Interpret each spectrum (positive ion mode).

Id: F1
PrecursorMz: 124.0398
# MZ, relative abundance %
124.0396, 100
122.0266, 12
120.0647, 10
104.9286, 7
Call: Tentative composition C6H6NO2+. This scan alone may not settle the call. Elutes at 55 s.

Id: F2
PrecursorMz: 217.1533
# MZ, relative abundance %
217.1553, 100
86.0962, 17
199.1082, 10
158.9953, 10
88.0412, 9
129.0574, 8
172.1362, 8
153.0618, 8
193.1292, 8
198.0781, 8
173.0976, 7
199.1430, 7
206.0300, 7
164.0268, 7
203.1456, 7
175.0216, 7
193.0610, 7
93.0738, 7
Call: Tentative composition C10H21N2O3+. This scan alone may not settle the call. Elutes at 54 s.

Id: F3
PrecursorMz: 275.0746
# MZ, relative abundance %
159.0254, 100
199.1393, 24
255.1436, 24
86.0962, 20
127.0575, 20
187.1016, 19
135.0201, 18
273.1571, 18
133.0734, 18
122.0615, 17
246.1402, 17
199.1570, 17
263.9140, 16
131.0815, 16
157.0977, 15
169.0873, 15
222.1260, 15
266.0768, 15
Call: Formula: undetermined. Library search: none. Elutes at 61 s.

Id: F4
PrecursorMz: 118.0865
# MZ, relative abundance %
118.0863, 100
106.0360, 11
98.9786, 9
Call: Tentative composition C5H12NO2+. Possibly formed in the source. Elutes at 59 s.

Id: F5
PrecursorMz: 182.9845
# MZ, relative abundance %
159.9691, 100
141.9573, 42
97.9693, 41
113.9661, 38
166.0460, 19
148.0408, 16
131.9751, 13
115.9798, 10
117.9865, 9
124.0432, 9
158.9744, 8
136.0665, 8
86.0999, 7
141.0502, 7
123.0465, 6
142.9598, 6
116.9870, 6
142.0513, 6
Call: Likely inorganic or metal-containing ion. Elutes at 56 s.

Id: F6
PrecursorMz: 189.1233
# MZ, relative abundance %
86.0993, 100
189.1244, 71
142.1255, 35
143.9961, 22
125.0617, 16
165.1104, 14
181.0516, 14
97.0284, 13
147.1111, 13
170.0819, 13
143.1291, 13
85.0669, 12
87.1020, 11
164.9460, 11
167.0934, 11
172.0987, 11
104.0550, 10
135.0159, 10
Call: Likely formula C8H16N2O3 ([M+H]+, ion C8H17N2O3+). Some main peaks are unassigned, so the spectrum may be mixed. Elutes at 57 s.

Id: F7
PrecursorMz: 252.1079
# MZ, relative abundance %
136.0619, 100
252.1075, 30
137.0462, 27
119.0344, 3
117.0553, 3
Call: [M+H]+ of C10H13N5O3; best candidate, uncertain: Deoxyadenosine, Nc1ncnc2c1ncn2C1CC(O)C(CO)O1. Elutes at 57 s.
Structure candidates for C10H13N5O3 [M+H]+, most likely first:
  Deoxyadenosine, Nc1ncnc2c1ncn2C1CC(O)C(CO)O1: 60%
  5'-deoxyadenosine, CC1OC(n2cnc3c(N)ncnc32)C(O)C1O: 4%
  cordycepin, Nc1ncnc2c1ncn2C1OC(CO)CC1O: 4%
  not listed: 32%
Peak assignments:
  m/z 136.0619 C5H6N5+
  m/z 137.0462 C5H5N4O+
  m/z 252.1075 C10H14N5O3+ (precursor)

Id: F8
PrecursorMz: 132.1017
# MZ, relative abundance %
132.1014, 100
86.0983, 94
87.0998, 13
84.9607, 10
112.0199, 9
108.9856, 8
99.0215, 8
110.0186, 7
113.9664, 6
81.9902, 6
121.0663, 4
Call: Ion formula C6H14NO2+; adduct and structure open. This scan alone may not settle the call. Elutes at 56 s.

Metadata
Source: Mus musculus
MS platform: maXis
Preparation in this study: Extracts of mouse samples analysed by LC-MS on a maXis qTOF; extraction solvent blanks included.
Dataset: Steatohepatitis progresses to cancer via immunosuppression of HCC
Keywords: HCC, NAFLD, NASH
